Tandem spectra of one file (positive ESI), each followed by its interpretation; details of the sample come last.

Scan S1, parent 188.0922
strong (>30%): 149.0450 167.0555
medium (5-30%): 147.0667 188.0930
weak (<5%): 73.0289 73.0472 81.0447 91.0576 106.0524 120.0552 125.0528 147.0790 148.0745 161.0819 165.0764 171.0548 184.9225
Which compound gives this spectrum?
Reads as siloxane background ion. Confidence 0.95. Retention 11.1 min.

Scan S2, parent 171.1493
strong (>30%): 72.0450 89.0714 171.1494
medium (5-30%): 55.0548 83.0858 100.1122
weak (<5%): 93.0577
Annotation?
C9H19N2O+; most likely C9H18N2O as [M+H]+. No structure assigned. Confidence 0.89. Retention 11.1 min.
Assigned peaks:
  55.0548: C4H7+ (C5H12N2O lost)
  72.0450: C3H6NO+ (C6H13N lost)
  83.0858: C6H11+ (C3H8N2O lost)
  89.0714: C3H9N2O+ (C6H10 lost)
  100.1122: C6H14N+ (C3H5NO lost)
  171.1494: C9H19N2O+ (precursor)
Chance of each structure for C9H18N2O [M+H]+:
  14% 3-Cyclohexyl-1,1-dimethylurea, CN(C)C(=O)NC1CCCCC1
  86% other

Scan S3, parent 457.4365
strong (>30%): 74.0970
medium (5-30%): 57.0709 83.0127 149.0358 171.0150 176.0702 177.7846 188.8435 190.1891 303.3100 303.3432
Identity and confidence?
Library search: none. Ranked ion formulas (unconfirmed): C27H57N2O3+ 0.28. Retention 11.2 min.

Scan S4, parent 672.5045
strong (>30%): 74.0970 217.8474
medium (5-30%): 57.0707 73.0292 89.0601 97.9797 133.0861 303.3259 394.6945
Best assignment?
Best ion formula, uncertain: C34H72NO11+. The selected precursor is its M+2 isotope peak. Confidence 0.55. Retention 11.2 min.

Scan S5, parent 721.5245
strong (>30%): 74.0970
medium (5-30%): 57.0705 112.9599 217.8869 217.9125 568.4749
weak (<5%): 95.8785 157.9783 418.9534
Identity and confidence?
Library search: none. Formula: undetermined. Retention 11.2 min.

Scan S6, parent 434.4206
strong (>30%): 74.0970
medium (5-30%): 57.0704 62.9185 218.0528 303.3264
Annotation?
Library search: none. Formula: undetermined. Retention 11.2 min.

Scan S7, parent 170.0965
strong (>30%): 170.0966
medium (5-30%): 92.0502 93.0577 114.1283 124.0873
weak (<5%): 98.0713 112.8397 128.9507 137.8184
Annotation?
Composition C12H12N+; not identified further. This scan alone may not settle the call. Confidence 0.98. Retention 11.2 min.
Assigned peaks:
  92.0502: C6H6N+ (C6H6 lost)
  93.0577: C6H7N+•
  170.0966: C12H12N+ (precursor)

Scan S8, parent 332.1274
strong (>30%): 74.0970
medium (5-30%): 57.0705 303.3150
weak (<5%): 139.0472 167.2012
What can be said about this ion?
Best ion formula, uncertain: C16H19ClN5O+. Confidence 0.53. Retention 11.3 min.
Assigned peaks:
  57.0705: C4H9+
  74.0970: C4H12N+
Chance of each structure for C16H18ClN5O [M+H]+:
  42% 4-(6-chloropurin-9-yl)-2-(diethylaminomethyl)phenol, CCN(CC)Cc1cc(-n2cnc3c(Cl)ncnc32)ccc1O
  58% other

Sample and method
Acquired on: Q Exactive HF
Run type: blank
Study: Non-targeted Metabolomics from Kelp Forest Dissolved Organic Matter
Tags: Dissolved Organic Matter, DOM, Metabolomics, Kelp, Algae
Repository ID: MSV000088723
